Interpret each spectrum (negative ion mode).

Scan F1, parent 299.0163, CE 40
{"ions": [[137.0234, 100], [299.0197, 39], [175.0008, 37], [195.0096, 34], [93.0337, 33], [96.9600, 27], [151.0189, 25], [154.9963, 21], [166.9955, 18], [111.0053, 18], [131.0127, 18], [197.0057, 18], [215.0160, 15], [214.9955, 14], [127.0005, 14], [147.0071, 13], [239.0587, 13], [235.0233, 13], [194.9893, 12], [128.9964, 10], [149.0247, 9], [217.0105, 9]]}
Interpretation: No confident formula. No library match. The spectrum may be mixed. Retention 5.3 min.

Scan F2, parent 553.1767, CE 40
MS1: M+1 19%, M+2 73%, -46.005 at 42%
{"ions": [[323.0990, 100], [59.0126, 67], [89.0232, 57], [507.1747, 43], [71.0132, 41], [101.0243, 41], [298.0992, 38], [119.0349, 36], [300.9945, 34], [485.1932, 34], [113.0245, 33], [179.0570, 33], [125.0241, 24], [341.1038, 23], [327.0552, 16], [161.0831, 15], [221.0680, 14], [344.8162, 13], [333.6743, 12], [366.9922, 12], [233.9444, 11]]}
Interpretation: Ion formula probably C22H33O16-. This scan alone may not settle the call. Retention 5.3 min.

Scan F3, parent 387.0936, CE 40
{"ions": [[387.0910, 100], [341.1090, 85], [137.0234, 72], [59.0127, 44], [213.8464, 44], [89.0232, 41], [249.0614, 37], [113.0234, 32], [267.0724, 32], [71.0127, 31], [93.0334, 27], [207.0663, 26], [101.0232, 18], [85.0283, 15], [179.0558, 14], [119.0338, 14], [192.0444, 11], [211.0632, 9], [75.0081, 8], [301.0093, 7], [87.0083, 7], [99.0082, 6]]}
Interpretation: Ion formula probably C16H19O11-. The spectrum may be mixed. Retention 5.3 min.

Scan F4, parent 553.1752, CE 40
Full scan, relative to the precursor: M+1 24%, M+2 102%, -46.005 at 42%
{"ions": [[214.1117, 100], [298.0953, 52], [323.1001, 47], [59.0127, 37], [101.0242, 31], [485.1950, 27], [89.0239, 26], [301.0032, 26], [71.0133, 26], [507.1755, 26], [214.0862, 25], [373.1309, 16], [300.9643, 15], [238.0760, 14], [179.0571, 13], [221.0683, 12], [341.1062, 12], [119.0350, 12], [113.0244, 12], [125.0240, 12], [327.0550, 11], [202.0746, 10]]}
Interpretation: Ion formula probably C22H33O16-. This scan alone may not settle the call. Retention 5.3 min.

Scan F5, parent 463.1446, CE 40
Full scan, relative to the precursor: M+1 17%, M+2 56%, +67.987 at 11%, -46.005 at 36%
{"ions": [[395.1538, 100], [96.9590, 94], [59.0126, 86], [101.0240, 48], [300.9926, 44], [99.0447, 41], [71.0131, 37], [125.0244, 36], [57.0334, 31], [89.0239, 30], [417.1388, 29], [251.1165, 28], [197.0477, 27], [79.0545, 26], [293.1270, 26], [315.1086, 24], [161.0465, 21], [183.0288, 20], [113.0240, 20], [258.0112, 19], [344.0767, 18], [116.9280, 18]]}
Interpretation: Ion formula C19H27O13-; adduct and structure open. This scan alone may not settle the call. Retention 5.3 min.

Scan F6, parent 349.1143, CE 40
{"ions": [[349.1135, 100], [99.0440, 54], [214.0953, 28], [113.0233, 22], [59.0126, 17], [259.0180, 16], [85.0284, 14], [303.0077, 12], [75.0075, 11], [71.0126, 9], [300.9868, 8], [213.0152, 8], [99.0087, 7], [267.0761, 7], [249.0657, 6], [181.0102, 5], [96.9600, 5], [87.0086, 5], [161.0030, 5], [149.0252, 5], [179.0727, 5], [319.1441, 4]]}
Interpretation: No confident formula. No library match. The spectrum may be mixed. Retention 5.3 min.

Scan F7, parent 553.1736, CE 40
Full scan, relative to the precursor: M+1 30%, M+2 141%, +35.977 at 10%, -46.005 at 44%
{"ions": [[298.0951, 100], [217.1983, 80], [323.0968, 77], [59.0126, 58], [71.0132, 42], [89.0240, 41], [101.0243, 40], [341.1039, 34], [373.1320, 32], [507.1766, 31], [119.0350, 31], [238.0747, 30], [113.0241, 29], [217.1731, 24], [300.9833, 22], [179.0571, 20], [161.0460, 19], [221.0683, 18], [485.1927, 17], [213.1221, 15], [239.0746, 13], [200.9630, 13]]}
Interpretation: No confident formula. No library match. Retention 5.3 min.

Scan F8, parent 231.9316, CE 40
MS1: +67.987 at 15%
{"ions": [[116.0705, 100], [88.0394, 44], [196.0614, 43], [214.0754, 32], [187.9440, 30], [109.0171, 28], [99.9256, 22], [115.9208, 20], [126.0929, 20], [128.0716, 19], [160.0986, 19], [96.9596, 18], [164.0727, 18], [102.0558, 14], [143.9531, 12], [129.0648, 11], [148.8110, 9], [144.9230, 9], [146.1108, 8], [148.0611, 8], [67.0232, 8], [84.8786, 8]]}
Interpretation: No confident formula. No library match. Retention 5.3 min.

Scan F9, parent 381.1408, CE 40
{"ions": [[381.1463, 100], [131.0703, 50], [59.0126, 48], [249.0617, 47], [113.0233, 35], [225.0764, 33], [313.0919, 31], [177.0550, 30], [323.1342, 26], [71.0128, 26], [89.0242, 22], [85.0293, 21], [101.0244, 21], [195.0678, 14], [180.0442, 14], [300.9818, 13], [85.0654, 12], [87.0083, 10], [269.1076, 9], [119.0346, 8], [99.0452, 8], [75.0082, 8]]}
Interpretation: Tentative formulas, best first: C16H21N4O7- 0.10. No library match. The spectrum may be mixed. Retention 5.3 min.

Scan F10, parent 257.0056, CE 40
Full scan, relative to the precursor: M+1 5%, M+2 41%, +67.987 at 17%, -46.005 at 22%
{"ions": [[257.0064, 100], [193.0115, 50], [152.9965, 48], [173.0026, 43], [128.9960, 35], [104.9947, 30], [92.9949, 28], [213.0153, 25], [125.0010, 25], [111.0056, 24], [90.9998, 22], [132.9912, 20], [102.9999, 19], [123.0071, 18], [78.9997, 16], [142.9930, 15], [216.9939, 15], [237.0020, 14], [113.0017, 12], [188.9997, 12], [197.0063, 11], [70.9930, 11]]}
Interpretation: No confident formula. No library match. Retention 5.3 min.

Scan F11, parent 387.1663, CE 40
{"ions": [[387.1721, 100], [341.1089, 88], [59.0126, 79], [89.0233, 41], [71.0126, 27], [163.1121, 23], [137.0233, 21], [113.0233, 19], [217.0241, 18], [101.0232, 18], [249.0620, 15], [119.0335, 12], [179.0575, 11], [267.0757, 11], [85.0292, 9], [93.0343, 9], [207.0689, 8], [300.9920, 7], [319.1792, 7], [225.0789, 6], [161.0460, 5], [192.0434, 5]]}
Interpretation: No confident formula. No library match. The spectrum may be mixed. Retention 5.3 min.

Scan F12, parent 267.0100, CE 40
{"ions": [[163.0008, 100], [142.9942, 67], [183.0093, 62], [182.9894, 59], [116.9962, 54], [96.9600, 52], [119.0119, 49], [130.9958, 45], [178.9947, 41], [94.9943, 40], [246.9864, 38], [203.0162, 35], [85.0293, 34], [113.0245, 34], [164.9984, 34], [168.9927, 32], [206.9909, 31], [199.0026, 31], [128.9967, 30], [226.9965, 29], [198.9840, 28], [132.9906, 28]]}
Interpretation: No confident formula. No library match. The spectrum may be mixed. Retention 5.3 min.

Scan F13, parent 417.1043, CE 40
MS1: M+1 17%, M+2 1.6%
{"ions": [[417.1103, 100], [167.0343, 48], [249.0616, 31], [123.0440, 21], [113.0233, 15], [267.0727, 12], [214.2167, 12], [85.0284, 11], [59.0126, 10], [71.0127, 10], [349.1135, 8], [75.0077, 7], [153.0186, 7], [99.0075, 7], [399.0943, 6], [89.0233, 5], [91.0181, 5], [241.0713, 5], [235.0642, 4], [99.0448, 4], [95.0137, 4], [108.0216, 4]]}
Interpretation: Tentative formulas, best first: C18H17N4O8- 0.14. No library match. Retention 5.3 min.

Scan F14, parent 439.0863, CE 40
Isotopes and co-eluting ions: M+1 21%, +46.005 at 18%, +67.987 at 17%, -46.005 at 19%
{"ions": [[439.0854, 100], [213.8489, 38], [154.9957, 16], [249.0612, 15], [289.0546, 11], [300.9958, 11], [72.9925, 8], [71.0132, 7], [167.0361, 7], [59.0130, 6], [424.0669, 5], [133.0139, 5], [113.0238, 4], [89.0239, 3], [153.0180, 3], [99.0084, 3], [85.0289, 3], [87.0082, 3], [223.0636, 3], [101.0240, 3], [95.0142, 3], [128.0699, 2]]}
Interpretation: No confident formula. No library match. Retention 5.3 min.

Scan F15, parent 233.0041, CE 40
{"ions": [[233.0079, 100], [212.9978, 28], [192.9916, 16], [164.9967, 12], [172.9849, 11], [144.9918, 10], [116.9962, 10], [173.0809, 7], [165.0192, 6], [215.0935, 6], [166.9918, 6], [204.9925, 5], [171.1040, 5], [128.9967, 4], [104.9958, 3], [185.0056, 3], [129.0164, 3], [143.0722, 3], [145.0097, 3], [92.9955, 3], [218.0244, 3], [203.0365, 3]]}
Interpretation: No confident formula. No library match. The spectrum may be mixed. Retention 5.3 min.

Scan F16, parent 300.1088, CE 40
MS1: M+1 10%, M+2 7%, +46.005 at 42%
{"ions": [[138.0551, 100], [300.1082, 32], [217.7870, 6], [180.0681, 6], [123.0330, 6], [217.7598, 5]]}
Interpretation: Losses from the precursor: C6H10O5 to 138.0551. No confident formula. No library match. Retention 5.3 min.

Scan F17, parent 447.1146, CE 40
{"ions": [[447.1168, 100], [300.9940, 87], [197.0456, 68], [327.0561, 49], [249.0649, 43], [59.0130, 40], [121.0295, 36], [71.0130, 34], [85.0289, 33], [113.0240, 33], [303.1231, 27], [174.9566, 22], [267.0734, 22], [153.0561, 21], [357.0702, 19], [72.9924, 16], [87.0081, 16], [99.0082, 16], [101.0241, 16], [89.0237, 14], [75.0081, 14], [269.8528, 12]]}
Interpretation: No confident formula. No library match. The spectrum may be mixed. Retention 5.3 min.

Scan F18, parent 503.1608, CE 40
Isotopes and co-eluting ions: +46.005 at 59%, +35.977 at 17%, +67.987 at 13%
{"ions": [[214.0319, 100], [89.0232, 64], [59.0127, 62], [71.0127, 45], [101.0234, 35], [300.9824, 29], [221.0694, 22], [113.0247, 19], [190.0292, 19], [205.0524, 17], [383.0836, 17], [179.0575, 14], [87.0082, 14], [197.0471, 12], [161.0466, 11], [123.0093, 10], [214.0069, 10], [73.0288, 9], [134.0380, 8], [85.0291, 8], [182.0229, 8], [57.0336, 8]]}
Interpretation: Likely formula C18H32O16 ([M-H]-, ion C18H31O16-). Likely class: Organooxygen compounds. Retention 5.3 min.

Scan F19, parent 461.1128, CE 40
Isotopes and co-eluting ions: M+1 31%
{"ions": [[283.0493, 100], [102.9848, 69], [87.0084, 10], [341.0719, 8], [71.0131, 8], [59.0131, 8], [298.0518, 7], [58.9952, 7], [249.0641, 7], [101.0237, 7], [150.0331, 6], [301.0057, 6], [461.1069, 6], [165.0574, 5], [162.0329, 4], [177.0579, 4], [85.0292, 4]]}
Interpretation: Ion formula probably C19H25O11S-. This ion alone may not settle the call. Retention 5.4 min.

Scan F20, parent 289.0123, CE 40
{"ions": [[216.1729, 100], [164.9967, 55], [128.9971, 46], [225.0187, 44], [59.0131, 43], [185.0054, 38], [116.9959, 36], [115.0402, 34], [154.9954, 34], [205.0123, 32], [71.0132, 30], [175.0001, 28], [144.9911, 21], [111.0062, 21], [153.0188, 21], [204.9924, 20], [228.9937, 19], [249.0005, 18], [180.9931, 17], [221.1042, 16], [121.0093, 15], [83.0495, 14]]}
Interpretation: No confident formula. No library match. The spectrum may be mixed. Retention 5.4 min.

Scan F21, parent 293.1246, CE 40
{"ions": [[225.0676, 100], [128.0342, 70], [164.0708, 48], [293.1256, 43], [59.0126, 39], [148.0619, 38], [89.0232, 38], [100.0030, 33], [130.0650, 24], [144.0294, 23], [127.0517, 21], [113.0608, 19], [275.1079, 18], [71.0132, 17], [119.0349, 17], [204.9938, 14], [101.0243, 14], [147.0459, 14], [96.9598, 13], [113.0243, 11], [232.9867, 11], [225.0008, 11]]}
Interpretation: Ion formula probably C12H21O8-. Much of the strong signal is not assigned to this ion. The spectrum may be mixed. Retention 5.4 min.

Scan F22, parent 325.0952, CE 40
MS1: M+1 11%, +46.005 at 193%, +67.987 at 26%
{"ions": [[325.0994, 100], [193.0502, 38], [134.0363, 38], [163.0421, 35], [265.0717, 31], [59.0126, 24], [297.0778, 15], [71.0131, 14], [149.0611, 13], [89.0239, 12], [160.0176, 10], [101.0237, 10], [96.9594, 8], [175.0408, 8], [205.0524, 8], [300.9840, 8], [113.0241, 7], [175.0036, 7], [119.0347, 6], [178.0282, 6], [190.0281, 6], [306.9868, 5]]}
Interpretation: Losses from the precursor: C2H4O2 to 265.0717, C5H8O4 to 193.0502, C6H10O5 to 163.0421, C6H8O6 to 149.0611. No confident formula. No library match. Retention 5.4 min.

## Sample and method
Source: Triticum aestivum
Mass spectrometer: Thermo Q Exactive HF-X Orbitrap
Study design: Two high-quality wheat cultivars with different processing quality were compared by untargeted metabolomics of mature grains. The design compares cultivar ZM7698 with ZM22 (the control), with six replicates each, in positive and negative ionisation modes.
Sample: method: negative polarity, C18; material: grain; strain: Zhengmai 7698; extract: 80% methanol; chromatography: Reversed phase; Thermo Hypersil GOLD C18 (100 x 2.1mm, 1.9um)
Data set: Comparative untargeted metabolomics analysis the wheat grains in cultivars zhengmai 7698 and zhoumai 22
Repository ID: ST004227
